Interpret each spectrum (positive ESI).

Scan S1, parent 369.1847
(83.0492; 117) C5H7O+
(147.1161; 22)
(175.0152; 56)
(227.0462; 33)
(257.0568; 120) C13H9N2O4+
(313.1194; 999) C17H17N2O4+ (C4H8 lost)
(369.1825; 559) C21H25N2O4+ precursor
Call: Ion formula probably C21H25N2O4+. Estimated probability 0.73. Observed at 48 s.

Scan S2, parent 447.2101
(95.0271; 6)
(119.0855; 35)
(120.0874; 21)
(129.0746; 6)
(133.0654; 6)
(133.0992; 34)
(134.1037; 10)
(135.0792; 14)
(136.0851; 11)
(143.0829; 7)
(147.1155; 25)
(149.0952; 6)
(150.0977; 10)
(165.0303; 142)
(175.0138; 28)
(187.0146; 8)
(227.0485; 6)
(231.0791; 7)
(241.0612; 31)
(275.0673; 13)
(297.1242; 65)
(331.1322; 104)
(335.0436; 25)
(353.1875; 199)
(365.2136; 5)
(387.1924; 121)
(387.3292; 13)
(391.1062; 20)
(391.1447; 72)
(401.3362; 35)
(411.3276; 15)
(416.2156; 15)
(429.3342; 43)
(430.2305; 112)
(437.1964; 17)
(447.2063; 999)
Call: Losses from the precursor: C4H8 to 391.1447. Low-mass fragments fit 119.0855 C9H11+. Observed at 48 s.

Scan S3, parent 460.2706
(107.0858; 22)
(119.0851; 821) C9H11+
(129.0539; 34)
(133.0640; 39) C9H9O+
(135.0800; 259) C9H11O+
(147.0644; 26)
(281.1392; 132) C15H21O5+
(295.1163; 20)
(397.2023; 40) C24H29O5+ (C2H9NO lost)
(415.2122; 959) C24H31O6+ (C2H7N lost)
(443.2049; 31)
(460.2701; 999) C26H38NO6+ precursor
Call: Ion formula probably C26H38NO6+. Estimated probability 0.59. Observed at 48 s.

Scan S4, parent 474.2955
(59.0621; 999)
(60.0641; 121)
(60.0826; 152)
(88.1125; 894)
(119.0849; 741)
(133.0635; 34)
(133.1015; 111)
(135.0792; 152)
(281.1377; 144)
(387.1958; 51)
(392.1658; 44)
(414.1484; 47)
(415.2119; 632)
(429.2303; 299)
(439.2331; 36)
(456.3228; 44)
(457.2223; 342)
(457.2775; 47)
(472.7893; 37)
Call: Low-mass fragments fit 133.1015 C10H13+, 119.0849 C9H11+, 88.1125 C5H14N+. Observed at 49 s.

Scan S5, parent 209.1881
(55.0563; 25)
(57.0712; 30)
(59.0494; 33) C3H7O+
(67.0582; 20)
(69.0699; 15) C5H9+
(79.0531; 11)
(81.0692; 6)
(85.0667; 17)
(91.0564; 44)
(93.0673; 9)
(95.0850; 94) C7H11+
(97.0622; 24)
(97.0997; 12)
(107.0842; 42) C8H11+
(109.1009; 54) C8H13+
(111.0819; 79)
(119.0877; 34)
(121.1001; 56) C9H13+ (C5H12O lost)
(123.0796; 27) C8H11O+ (C6H14 lost)
(125.0964; 167) C8H13O+ (C6H12 lost)
(133.0958; 14)
(135.1159; 138) C10H15+ (C4H10O lost)
(139.1084; 29)
(149.0222; 275)
(149.1277; 8)
(151.1476; 23) C11H19+ (C3H6O lost)
(153.1270; 201) C10H17O+ (C4H8 lost)
(167.1341; 24)
(179.1035; 37)
(191.1429; 34)
(191.1773; 86)
(194.1283; 35)
(209.1891; 999) C14H25O+ precursor
Call: Ion C14H25O+, likely [M+H]+ of C14H24O; structure open. Estimated probability 0.71. Observed at 50 s.

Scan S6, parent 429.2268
(83.0496; 71) C5H7O+
(119.0848; 476) C9H11+
(133.0648; 24)
(133.0999; 289) C10H13+
(175.0133; 39)
(227.0460; 25)
(257.0574; 103)
(313.1201; 849) C22H17O2+
(369.1830; 999)
(429.2275; 651) C25H33O6+ precursor
Call: Ion C25H33O6+, likely [M+H]+ of C25H32O6; structure open. Estimated probability 0.72. Observed at 51 s.
Chance of each structure for C25H32O6 [M+H]+: 12% Cc1ccc(C2OC3COC(c4ccc(C(C)C)cc4)OC3C(C(O)CO)O2)cc1C; 6% Cc1ccc(C2OCC3OC(c4ccc(C(C)C)cc4)OC(C(O)CO)C3O2)cc1C; 82% something else

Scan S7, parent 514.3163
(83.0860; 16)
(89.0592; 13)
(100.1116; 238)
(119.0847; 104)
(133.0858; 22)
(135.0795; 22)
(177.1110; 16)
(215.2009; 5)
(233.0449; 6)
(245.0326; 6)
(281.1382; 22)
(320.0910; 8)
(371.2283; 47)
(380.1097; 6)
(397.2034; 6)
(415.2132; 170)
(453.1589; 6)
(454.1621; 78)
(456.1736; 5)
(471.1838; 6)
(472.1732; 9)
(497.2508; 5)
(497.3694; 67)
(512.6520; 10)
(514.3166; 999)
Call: Low-mass fragments fit 119.0847 C9H11+, 100.1116 C6H14N+, 89.0592 C4H9O2+, 83.0860 C6H11+. Formula candidates: C23H49NO9P+ (70% of fragment height); C30H44NO6+ (72% of fragment height). Observed at 52 s.

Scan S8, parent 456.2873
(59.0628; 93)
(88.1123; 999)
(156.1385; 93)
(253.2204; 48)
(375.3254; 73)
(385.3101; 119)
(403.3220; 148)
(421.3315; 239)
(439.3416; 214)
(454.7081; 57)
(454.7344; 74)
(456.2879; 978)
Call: Low-mass fragments fit 156.1385 C9H18NO+, 88.1123 C5H14N+. Observed at 54 s.

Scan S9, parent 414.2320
(107.0848; 40) C8H11+
(119.0851; 999) C9H11+
(129.0539; 48) C6H9O3+
(133.0634; 59) C9H9O+
(135.0796; 207) C9H11O+
(159.1161; 32)
(199.1115; 24)
(217.1217; 32)
(247.1325; 45) C15H19O3+
(263.1275; 210) C15H19O4+
(395.9301; 20)
(397.2015; 712) C24H29O5+ (NH3 lost)
(414.2273; 298) C24H32NO5+ precursor
Call: Ion C24H32NO5+, likely [M+NH4]+ of C24H28O5; structure open. Estimated probability 0.88. Observed at 56 s.

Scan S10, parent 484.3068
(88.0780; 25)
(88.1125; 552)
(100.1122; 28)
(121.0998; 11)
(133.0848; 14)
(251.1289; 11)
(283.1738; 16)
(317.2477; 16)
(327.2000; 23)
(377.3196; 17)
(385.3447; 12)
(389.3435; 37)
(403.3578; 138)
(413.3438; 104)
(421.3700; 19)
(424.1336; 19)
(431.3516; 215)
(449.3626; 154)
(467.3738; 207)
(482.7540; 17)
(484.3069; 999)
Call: Low-mass fragments fit 100.1122 C6H14N+, 88.1125 C5H14N+. Observed at 57 s.

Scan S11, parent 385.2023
(119.0489; 23)
(119.0852; 24)
(133.0645; 999) C9H9O+
(235.1339; 26)
(251.1271; 433) C14H19O4+
(265.1459; 30)
(332.2676; 21)
(367.1943; 26)
(368.2840; 23)
(369.1782; 20)
(385.1991; 102) C23H29O5+ precursor
Call: Ion C23H29O5+, likely [M+H]+ of C23H28O5; structure open. Estimated probability 0.85. Observed at 59 s.

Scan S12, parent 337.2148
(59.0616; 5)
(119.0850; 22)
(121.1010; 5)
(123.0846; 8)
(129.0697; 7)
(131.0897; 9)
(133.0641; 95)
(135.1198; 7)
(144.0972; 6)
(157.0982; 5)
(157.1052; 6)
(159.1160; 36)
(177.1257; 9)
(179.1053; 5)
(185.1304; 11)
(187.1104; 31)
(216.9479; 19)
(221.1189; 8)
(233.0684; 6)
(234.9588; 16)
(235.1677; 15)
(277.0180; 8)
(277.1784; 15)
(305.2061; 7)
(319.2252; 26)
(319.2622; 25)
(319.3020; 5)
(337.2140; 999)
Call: The ion is C18H34KO3+. Another ion of the same compound would help confirm this. Observed at 61 s.

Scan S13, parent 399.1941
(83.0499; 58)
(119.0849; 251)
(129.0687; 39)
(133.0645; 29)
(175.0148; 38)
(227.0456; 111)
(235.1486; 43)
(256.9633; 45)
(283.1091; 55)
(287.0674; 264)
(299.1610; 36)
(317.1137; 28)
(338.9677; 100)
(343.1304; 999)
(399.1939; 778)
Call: Losses from the precursor: C4H8 to 343.1304. Low-mass fragments fit 119.0849 C9H11+, 83.0499 C5H7O+. Formula candidates: C20H32O6P+ (83% of fragment height). Observed at 61 s.

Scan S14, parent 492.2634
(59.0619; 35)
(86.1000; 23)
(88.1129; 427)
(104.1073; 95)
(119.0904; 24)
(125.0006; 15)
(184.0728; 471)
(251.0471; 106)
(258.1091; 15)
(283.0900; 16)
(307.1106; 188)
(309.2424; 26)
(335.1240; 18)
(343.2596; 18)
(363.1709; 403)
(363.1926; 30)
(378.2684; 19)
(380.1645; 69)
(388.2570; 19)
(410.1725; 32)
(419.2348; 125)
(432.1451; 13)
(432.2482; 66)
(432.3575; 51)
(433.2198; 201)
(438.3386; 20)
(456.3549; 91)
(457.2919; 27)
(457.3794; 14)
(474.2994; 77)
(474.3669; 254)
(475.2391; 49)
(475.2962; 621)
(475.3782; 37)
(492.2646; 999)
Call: Low-mass fragments fit 104.1073 C5H14NO+, 88.1129 C5H14N+. Possible markers: 104.1073 (choline). Observed at 62 s.

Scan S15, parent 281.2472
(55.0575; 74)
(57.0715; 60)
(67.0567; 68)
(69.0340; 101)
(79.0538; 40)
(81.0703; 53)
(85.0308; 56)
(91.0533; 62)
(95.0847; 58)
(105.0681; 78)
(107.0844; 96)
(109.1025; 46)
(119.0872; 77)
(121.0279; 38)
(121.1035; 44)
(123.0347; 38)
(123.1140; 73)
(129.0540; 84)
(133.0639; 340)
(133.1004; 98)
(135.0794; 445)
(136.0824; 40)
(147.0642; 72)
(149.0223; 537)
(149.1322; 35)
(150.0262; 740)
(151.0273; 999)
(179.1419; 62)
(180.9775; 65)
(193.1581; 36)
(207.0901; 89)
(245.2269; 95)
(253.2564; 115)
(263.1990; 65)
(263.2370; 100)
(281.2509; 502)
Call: Low-mass fragments fit 95.0847 C7H11+, 81.0703 C6H9+, 69.0340 C4H5O+. Observed at 63 s.

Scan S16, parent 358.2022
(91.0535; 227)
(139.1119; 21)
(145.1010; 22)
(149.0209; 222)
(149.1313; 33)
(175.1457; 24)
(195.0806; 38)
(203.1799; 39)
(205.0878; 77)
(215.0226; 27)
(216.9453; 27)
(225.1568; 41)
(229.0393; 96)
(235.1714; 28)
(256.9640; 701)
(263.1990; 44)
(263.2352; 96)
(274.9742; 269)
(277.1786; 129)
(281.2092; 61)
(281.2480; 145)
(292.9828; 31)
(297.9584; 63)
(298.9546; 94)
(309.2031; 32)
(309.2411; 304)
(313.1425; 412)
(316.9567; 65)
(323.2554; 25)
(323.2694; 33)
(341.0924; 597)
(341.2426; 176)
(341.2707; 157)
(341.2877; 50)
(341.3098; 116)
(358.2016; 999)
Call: Losses from the precursor: C2H7N to 313.1425. Low-mass fragments fit 91.0535 C7H7+. Possible markers: 91.0535 (benzyl or tropylium). Observed at 63 s.

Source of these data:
Sample metadata: run type: pooled QC
Title: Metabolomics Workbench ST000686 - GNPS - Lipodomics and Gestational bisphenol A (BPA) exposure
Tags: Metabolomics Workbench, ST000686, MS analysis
